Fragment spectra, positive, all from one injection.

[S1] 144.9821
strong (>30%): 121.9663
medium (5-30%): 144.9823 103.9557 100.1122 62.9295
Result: Reads as inorganic or metal-containing ion. RT = 702 s

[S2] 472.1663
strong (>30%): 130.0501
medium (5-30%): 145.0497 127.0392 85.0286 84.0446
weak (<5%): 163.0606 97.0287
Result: Tentative composition C17H30NO14+. RT = 54 s.
Fragment ions: 163.0606 C6H11O5+; 145.0497 C6H9O4+; 130.0501 C5H8NO3+; 127.0392 C6H7O3+; 97.0287 C5H5O2+; 85.0286 C4H5O2+; 84.0446 C4H6NO+

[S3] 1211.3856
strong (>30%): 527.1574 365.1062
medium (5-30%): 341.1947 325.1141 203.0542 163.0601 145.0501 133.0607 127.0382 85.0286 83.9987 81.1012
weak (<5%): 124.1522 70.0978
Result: Unknown. RT = 41 s

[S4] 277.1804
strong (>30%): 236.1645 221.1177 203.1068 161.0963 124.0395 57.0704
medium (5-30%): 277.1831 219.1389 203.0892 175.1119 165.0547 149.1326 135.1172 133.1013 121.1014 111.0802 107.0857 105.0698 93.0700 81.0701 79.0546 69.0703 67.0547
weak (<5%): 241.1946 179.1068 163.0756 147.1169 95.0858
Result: Tentative composition C17H25O3+. The call may need more than this one scan. RT = 666 s.
Fragment ions: 277.1831 C17H25O3+ precursor; 221.1177 C13H17O3+ (loss of C4H8); 219.1389 C14H19O2+ (loss of C3H6O); 203.1068 C13H15O2+ (loss of C4H10O); 175.1119 C12H15O+; 165.0547 C9H9O3+; 163.0756 C10H11O2+; 161.0963 C11H13O+; 149.1326 C11H17+; 147.1169 C11H15+; 135.1172 C10H15+; 133.1013 C10H13+; 121.1014 C9H13+; 111.0802 C7H11O+; 107.0857 C8H11+; 105.0698 C8H9+; 95.0858 C7H11+; 93.0700 C7H9+; 81.0701 C6H9+; 79.0546 C6H7+; 69.0703 C5H9+; 67.0547 C5H7+; 57.0704 C4H9+

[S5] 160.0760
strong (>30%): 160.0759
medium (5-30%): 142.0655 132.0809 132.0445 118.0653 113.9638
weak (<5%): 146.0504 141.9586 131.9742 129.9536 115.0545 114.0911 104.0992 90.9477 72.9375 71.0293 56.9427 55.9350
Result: Composition C10H10NO+; not identified further. This scan alone may not settle the call. RT = 197 s.
Fragment ions: 160.0759 C10H10NO+ precursor; 142.0655 C10H8N+ (loss of H2O); 132.0809 C9H10N+ (loss of CO); 132.0445 C8H6NO+ (loss of C2H4); 118.0653 C8H8N+ (loss of C2H2O); 115.0545 C9H7+ (loss of CH3NO)
Possible structures for C10H9NO [M+H]+ (probability): Indole-3-acetaldehyde, O=CCc1c[nH]c2ccccc12, p=0.35; other, p=0.65

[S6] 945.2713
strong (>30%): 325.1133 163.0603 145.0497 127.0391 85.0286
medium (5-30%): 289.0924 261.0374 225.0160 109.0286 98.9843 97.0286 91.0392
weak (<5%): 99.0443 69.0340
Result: Unknown. RT = 45 s

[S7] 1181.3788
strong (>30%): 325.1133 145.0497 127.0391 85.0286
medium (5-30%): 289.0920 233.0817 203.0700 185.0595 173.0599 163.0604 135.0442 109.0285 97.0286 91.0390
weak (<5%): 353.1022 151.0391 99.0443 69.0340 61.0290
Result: Unassigned. RT = 339 s

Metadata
MS platform: Q Exactive
Extract: methanol-water 1:1
Material: Buns
Method: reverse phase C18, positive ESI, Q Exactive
Study: Burger ingredients common human diet
Accession: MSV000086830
